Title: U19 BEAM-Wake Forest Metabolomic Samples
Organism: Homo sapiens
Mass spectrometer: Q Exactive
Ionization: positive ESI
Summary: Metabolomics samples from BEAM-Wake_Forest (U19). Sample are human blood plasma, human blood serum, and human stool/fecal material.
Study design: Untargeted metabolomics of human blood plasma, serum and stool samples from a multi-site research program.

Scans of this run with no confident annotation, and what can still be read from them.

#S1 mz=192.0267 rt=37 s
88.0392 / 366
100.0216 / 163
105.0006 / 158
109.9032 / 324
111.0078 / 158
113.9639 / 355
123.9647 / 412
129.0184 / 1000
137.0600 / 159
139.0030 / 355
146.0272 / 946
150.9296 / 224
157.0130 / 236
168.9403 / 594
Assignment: Ion formula C7H7NNaO4+; adduct and structure open. Another ion of the same compound would help confirm this. Much of the strong signal is not assigned to this ion.

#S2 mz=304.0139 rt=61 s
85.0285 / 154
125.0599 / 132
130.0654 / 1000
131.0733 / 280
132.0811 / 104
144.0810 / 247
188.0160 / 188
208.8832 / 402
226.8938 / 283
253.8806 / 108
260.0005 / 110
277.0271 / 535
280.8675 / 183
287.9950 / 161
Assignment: Low-mass fragments fit 125.0599 C7H9O2+, 85.0285 C4H5O2+. No confident formula. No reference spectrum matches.

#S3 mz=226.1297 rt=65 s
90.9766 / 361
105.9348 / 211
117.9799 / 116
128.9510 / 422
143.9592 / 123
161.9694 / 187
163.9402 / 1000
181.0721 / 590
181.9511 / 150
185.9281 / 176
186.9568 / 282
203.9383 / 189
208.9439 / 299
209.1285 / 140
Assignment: Mass differences fit C2H7N to 181.0721. No confident formula. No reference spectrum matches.

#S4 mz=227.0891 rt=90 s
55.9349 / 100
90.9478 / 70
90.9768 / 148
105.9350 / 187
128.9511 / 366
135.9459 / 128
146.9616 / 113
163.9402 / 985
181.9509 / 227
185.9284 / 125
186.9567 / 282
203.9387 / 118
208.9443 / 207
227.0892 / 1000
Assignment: Reads as inorganic or metal-containing ion. (p = 0.80)

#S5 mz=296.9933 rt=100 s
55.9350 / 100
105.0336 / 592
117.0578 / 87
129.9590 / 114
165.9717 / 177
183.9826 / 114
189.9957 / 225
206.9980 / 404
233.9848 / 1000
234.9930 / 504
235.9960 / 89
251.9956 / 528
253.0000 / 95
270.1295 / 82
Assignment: Likely iron adduct ion: FeC10H11NO6+. (p = 0.64)

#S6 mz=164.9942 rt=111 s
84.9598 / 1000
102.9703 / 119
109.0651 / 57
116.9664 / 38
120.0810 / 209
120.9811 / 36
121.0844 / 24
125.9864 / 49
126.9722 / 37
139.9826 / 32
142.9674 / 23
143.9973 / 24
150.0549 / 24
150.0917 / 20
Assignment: No confident formula. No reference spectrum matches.

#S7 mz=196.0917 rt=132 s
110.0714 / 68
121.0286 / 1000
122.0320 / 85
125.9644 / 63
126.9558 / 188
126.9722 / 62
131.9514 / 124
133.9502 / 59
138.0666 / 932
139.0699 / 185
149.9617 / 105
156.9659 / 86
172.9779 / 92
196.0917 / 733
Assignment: Low-mass fragments fit 110.0714 C5H8N3+. No confident formula. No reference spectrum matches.

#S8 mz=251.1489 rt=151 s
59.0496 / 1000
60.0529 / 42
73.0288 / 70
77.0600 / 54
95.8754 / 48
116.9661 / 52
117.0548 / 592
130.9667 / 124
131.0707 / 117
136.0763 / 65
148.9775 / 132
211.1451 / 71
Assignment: Likely formula C11H22O6 ([M+H]+, ion C11H23O6+). (p = 0.76).
Assigned peaks: 59.0496 C3H7O+ | 73.0288 C3H5O2+ | 77.0600 C3H9O2+ | 117.0548 C5H9O3+ | 131.0707 C6H11O3+

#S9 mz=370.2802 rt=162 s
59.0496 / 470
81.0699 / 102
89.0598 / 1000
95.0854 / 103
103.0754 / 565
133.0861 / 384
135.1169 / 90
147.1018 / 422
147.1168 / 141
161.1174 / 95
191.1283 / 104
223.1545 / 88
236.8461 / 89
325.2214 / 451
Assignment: Best ion formula, uncertain: C17H40NO7+. (p = 0.64).
Structure candidates for C17H36O7 [M+NH4]+, most likely first: CCCCOCCOCCOCCOCCOCCOCCOC: 0.18 | COCCOCCOCCOCCOCCOCCOC(C)(C)C: 0.03 | none of these: 0.79
Assigned peaks: 59.0496 C3H7O+ | 81.0699 C6H9+ | 89.0598 C4H9O2+ | 95.0854 C7H11+ | 103.0754 C5H11O2+ | 133.0861 C6H13O3+ | 135.1169 C10H15+ | 147.1018 C7H15O3+ | 147.1168 C11H15+ | 161.1174 C8H17O3+ | 191.1283 C9H19O4+ | 223.1545 C10H23O5+

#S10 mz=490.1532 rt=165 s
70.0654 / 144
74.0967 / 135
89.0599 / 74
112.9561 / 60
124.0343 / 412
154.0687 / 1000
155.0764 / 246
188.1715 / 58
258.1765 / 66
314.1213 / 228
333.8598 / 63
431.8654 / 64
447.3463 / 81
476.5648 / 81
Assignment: Likely formula C24H27NO8S ([M+H]+, ion C24H28NO8S+). Likely class: Organooxygen compounds. (p = 0.73).
Structure candidates for C24H27NO8S [M+H]+, most likely first: 4-Hydroxy duloxetine glucuronide, CNCCC(Oc1ccc(OC2OC(C(=O)O)C(O)C(O)C2O)c2ccccc12)c1cccs1: 0.39 | CNCCC(Oc1cccc2c(OC3OC(C(=O)O)C(O)C(O)C3O)cccc12)c1cccs1: 0.10 | CNCCC(Oc1cccc2cc(OC3OC(C(=O)O)C(O)C(O)C3O)ccc12)c1cccs1: 0.08 | none of these: 0.43
Assigned peaks: 70.0654 C4H8N+ | 74.0967 C4H12N+ | 89.0599 C4H9O2+ | 124.0343 C7H8S+• | 154.0687 C8H12NS+ | 314.1213 C18H20NO2S+

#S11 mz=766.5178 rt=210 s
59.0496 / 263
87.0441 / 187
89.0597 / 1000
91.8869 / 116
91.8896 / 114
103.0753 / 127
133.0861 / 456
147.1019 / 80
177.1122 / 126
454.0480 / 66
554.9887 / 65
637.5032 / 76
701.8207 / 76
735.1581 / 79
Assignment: Likely formula C35H72O16 ([M+NH4]+, ion C35H76NO16+). Likely class: Organooxygen compounds. (p = 0.83).
Assigned peaks: 59.0496 C3H7O+ | 87.0441 C4H7O2+ | 89.0597 C4H9O2+ | 103.0753 C5H11O2+ | 133.0861 C6H13O3+ | 147.1019 C7H15O3+ | 177.1122 C8H17O4+

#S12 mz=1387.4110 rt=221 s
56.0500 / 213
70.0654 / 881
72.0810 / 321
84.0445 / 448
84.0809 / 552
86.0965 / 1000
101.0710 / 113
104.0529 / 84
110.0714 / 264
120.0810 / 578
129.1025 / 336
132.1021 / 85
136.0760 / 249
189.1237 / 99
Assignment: Low-mass fragments fit 136.0760 C8H10NO+, 132.1021 C6H14NO2+, 129.1025 C6H13N2O+, 120.0810 C8H10N+, 110.0714 C5H8N3+, 101.0710 C4H9N2O+, 86.0965 C5H12N+, 84.0809 C5H10N+, 84.0445 C4H6NO+, 72.0810 C4H10N+, 70.0654 C4H8N+, 56.0500 C3H6N+. No confident formula. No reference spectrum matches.

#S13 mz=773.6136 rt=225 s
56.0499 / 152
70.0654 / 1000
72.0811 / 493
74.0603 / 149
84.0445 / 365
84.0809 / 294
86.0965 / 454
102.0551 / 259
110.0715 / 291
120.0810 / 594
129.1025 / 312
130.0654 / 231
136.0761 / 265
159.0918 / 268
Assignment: Low-mass fragments fit 159.0918 C10H11N2+, 136.0761 C8H10NO+, 130.0654 C9H8N+, 129.1025 C6H13N2O+, 120.0810 C8H10N+, 110.0715 C5H8N3+, 102.0551 C4H8NO2+, 86.0965 C5H12N+, 84.0809 C5H10N+, 84.0445 C4H6NO+, 74.0603 C3H8NO+, 72.0811 C4H10N+, 70.0654 C4H8N+, 56.0499 C3H6N+. No confident formula. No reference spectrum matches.

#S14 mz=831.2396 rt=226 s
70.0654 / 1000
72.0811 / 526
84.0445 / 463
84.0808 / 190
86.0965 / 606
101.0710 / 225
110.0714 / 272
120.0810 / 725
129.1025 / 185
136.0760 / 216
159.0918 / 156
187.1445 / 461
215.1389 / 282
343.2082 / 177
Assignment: Low-mass fragments fit 159.0918 C10H11N2+, 136.0760 C8H10NO+, 129.1025 C6H13N2O+, 120.0810 C8H10N+, 110.0714 C5H8N3+, 101.0710 C4H9N2O+, 86.0965 C5H12N+, 84.0808 C5H10N+, 84.0445 C4H6NO+, 72.0811 C4H10N+, 70.0654 C4H8N+. No confident formula. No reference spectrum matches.

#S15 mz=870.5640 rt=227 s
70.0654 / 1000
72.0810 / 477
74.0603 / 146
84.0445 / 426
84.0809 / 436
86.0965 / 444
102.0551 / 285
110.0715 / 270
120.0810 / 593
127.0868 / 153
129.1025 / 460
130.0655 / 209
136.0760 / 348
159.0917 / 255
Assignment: Low-mass fragments fit 159.0917 C10H11N2+, 136.0760 C8H10NO+, 130.0655 C9H8N+, 129.1025 C6H13N2O+, 127.0868 C6H11N2O+, 120.0810 C8H10N+, 110.0715 C5H8N3+, 102.0551 C4H8NO2+, 86.0965 C5H12N+, 84.0809 C5H10N+, 84.0445 C4H6NO+, 74.0603 C3H8NO+, 72.0810 C4H10N+, 70.0654 C4H8N+. No confident formula. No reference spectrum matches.
